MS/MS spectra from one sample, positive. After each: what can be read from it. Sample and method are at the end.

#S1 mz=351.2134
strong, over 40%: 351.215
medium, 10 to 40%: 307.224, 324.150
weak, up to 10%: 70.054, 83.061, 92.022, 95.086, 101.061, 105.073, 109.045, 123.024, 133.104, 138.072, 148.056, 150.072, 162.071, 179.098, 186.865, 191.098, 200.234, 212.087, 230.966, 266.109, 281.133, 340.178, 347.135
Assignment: The ion is C18H32NaO5+. This ion alone may not settle the call. It comes off at 3.0 min.

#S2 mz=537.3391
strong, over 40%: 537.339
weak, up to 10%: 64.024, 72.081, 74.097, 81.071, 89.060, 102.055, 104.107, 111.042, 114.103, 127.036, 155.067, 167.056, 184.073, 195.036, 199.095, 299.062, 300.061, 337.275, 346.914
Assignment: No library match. Formula: undetermined. Small ions: 114.103 C5H12N3+, 104.107 C5H14NO+, 102.055 C4H8NO2+, 89.060 C4H9O2+, 74.097 C4H12N+, 72.081 C4H10N+. Often a marker: 104.107 (choline), 89.060 (polyethylene glycol unit); isomers are possible. It comes off at 2.9 min.

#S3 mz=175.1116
strong, over 40%: 119.049 [C8H7O+ (C4H8 lost)], 175.111 [C12H15O+ precursor]
medium, 10 to 40%: 88.022, 116.968
weak, up to 10%: 60.056, 70.066, 91.055, 92.932, 98.097, 116.071, 120.053, 130.032, 133.958, 156.138
Assignment: Best ion formula, uncertain: C12H15O+. (p = 0.79). It comes off at 2.9 min.

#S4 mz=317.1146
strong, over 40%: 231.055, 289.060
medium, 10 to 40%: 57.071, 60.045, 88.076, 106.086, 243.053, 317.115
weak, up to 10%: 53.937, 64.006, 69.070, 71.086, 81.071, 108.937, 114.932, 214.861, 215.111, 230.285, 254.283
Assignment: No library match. Formula: undetermined. Small ions: 106.086 C4H12NO2+, 88.076 C4H10NO+, 81.071 C6H9+, 71.086 C5H11+, 69.070 C5H9+, 60.045 C2H6NO+. It comes off at 2.9 min.

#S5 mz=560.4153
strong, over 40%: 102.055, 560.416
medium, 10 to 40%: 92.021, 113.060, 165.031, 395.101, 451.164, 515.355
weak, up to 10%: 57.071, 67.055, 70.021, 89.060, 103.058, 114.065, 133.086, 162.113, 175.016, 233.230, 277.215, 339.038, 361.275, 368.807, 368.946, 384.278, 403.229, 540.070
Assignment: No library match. Formula: undetermined. Small ions: 162.113 C7H16NO3+, 133.086 C6H13O3+, 113.060 C6H9O2+, 102.055 C4H8NO2+, 89.060 C4H9O2+, 67.055 C5H7+. It comes off at 3.0 min.

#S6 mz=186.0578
strong, over 40%: 186.058 [C8H12NO2S+ precursor]
medium, 10 to 40%: 106.065 [C7H8N+ (CH4O2S lost)]
weak, up to 10%: 84.960, 88.022 [C3H6NS+ (C5H6O2 lost)], 93.058 [C6H7N+•], 102.970, 125.000, 130.159, 168.047 [C8H10NOS+ (H2O lost)]
Assignment: Best ion formula, uncertain: C8H12NO2S+. (p = 0.62). It comes off at 2.9 min.

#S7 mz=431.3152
strong, over 40%: 97.065 [C6H9O+], 116.968, 195.036, 237.083, 395.294, 431.315 [C27H43O4+ precursor]
medium, 10 to 40%: 89.060, 95.086 [C7H11+], 107.085 [C8H11+], 119.086 [C9H11+], 177.127 [C12H17O+], 413.302, 415.254
weak, up to 10%: 81.070 [C6H9+], 92.021, 93.070 [C7H9+], 97.102 [C7H13+], 105.070 [C8H9+], 109.065 [C7H9O+], 109.102 [C8H13+], 121.065 [C8H9O+], 121.101 [C9H13+], 133.086, 133.101 [C10H13+], 134.979, 135.080 [C9H11O+], 147.117 [C11H15+], 149.096 [C10H13O+], 159.117 [C12H15+], 175.111 [C12H15O+], 215.143 [C15H19O+], 269.189, 297.221, 367.300 [C26H39O+ (CH2O2 + H2O lost)], 377.284 [C27H37O+ (3 H2O lost)], 396.298
Assignment: [M+H]+ of C27H42O4; probably CC(CCCC(C)C1CCC2C3C(O)CC4=CC(=O)CCC4(C)C3CCC12C)C(=O)O or a near isomer. Likely class: Steroids and steroid derivatives. (p = 0.80). It comes off at 2.9 min.
Structure candidates for C27H42O4 [M+H]+, most likely first: CC(CCCC(C)C1CCC2C3C(O)CC4=CC(=O)CCC4(C)C3CCC12C)C(=O)O 0.37 | CC(CCCC(C)C1C(O)CC2C3CC=C4CC(=O)CCC4(C)C3CCC21C)C(=O)O 0.05 | CC(CCCC(C)C1(O)CCC2C3CCC4=CC(=O)CCC4(C)C3CCC21C)C(=O)O 0.04 | CC(CCCC(C)C1CCC2C3CCC4=CC(=O)C(O)CC4(C)C3CCC12C)C(=O)O 0.04 | something else 0.50

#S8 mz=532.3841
strong, over 40%: 57.071 [C4H9+], 89.060, 121.065 [C8H9O+], 133.086, 515.357 [C28H51O8+ (NH3 lost)], 532.384 [C28H54NO8+ precursor]
medium, 10 to 40%: 147.080 [C10H11O+], 165.091 [C10H13O2+], 177.112, 233.190, 277.216, 403.232, 516.361
weak, up to 10%: 87.044 [C4H7O2+], 93.070 [C7H9+], 118.078, 149.096 [C10H13O+], 163.111, 191.107, 209.117 [C12H17O3+], 221.139, 315.180, 321.242
Assignment: [M+NH4]+ of C28H50O8, probably CC(C)(C)CC(C)(C)c1ccc(OCCOCCOCCOCCOCCOCCOCCO)cc1. (p = 0.74). It comes off at 2.9 min.
Structure candidates for C28H50O8 [M+NH4]+, most likely first: CC(C)(C)CC(C)(C)c1ccc(OCCOCCOCCOCCOCCOCCOCCO)cc1 0.74 | something else 0.26

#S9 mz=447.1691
strong, over 40%: 161.036 [C6H10O3P+], 179.046 [C6H12O4P+], 391.106
medium, 10 to 40%: 57.071, 83.050 [C5H7O+], 147.020 [C5H8O3P+], 149.023 [C8H5O3+], 335.044
weak, up to 10%: 55.056, 67.055 [C5H7+], 71.087, 78.995, 85.102, 133.041, 147.117, 149.036 [C5H10O3P+], 162.039, 167.034, 175.016 [C6H8O4P+], 241.062, 259.012, 391.155, 392.110, 431.164
Assignment: Best ion formula, uncertain: C20H33O7P2+. This ion alone may not settle the call. (p = 0.73). It comes off at 3.0 min.

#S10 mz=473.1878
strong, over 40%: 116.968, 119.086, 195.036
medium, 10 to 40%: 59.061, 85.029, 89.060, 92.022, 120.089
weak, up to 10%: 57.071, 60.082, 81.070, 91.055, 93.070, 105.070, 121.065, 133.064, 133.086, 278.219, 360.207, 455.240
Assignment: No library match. Formula: undetermined. Small ions: 133.086 C6H13O3+, 119.086 C9H11+, 89.060 C4H9O2+, 85.029 C4H5O2+. Often a marker: 89.060 (polyethylene glycol unit); isomers are possible. It comes off at 3.0 min.

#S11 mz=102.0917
strong, over 40%: 59.050 [C3H7O+ (C2H5N lost)], 61.029, 74.097 [C4H12N+ (CO lost)]
medium, 10 to 40%: 53.003, 58.066 [C3H8N+ (C2H4O lost)], 60.045 [C2H6NO+ (C3H6 lost)], 61.040, 72.081 [C4H10N+ (CH2O lost)], 102.092 [C5H12NO+ precursor]
weak, up to 10%: 57.034 [C3H5O+ (C2H7N lost)], 60.053, 60.081 [C3H10N+ (C2H2O lost)], 67.990, 84.081 [C5H10N+ (H2O lost)], 84.089
Assignment: Best ion formula, uncertain: C5H12NO+. (p = 0.90). It comes off at 2.9 min.

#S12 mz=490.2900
strong, over 40%: 89.060 [C4H9O2+], 104.107 [C5H14NO+], 431.216, 490.290 [C22H46NNaO7P+ precursor]
medium, 10 to 40%: 57.071 [C4H9+], 86.097 [C5H12N+], 121.065 [C8H9O+], 133.086 [C6H13O3+], 146.982 [C2H5NaO4P+], 285.242, 360.209, 472.335, 473.339
weak, up to 10%: 58.074, 71.086, 87.045, 90.064, 92.021, 100.112, 122.068, 134.089, 147.080, 148.084, 165.091 [C10H13O2+], 166.094, 177.112 [C8H17O4+], 209.117, 210.120, 233.189, 234.192, 277.215 [C16H30NaO2+], 278.219, 359.206, 361.211, 432.220
Assignment: A weak lead: LPC 14:0, C22H46NO7P, [M+Na]+. (p = 0.59). It comes off at 2.9 min.

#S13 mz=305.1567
strong, over 40%: 305.157 [C12H26NaO7+ precursor]
medium, 10 to 40%: 113.060 [C6H9O2+ (C6H17NaO5 lost)]
weak, up to 10%: 58.066, 80.883, 91.054 [C7H7+], 97.130, 107.049 [C7H7O+ (C5H19NaO6 lost)], 135.080 [C9H11O+ (C3H15NaO6 lost)], 212.237, 262.051
Assignment: [M+Na]+ of C12H26O7, probably Hexaethylene glycol, OCCOCCOCCOCCOCCOCCO. This ion alone may not settle the call. (p = 0.78). It comes off at 3.0 min.

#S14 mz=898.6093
strong, over 40%: 89.060 [C4H9O2+], 133.086 [C6H13O3+], 898.611 [C45H88NO16+ precursor]
medium, 10 to 40%: 71.086 [C5H11+], 85.102 [C6H13+], 87.045 [C4H7O2+], 121.065 [C8H9O+], 177.112 [C8H17O4+], 247.206 [C17H27O+], 291.231, 881.580
weak, up to 10%: 73.065, 91.055 [C7H7+], 92.020, 92.024, 93.070, 107.086, 119.050, 119.086, 131.070 [C6H11O3+], 135.080 [C9H11O+], 147.080 [C10H11O+], 149.096, 163.111, 165.091, 175.096 [C8H15O4+], 196.893, 273.221, 299.184, 458.471
Assignment: Tentatively CCCCCCCCCc1ccc(OCCOCCOCCOCCOCCOCCOCCOCCOCCOCCOCCOCCOCCOCCOCCO)cc1 or a related isomer (C45H84O16, [M+NH4]+). (p = 0.52). It comes off at 3.0 min.
Structure candidates for C45H84O16 [M+NH4]+, most likely first: CCCCCCCCCc1ccc(OCCOCCOCCOCCOCCOCCOCCOCCOCCOCCOCCOCCOCCOCCOCCO)cc1 0.39 | CCC(C)CCC(CC)c1ccc(OCCOCCOCCOCCOCCOCCOCCOCCOCCOCCOCCOCCOCCOCCOCCO)cc1 0.04 | something else 0.57

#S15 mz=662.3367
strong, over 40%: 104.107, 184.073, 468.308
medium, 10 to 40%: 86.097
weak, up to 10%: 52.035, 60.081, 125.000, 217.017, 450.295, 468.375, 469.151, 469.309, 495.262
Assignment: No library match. Formula: undetermined. Small ions: 104.107 C5H14NO+, 86.097 C5H12N+. Often a marker: 104.107 (choline); isomers are possible. It comes off at 2.9 min.

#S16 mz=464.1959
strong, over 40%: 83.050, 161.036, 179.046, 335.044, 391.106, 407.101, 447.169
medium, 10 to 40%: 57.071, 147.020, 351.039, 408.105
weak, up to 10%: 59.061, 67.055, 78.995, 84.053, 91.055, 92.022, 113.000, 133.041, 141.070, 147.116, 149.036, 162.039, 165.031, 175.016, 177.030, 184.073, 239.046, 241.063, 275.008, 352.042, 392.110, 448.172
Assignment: C20H36NO7P2+; most likely C20H32O7P2 as [M+NH4]+. No structure assigned. It comes off at 3.0 min.

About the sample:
MS platform: Q-Exactive MS
Study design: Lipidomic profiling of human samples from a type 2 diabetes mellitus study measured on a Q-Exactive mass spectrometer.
Sample: run type: pooled QC
Title: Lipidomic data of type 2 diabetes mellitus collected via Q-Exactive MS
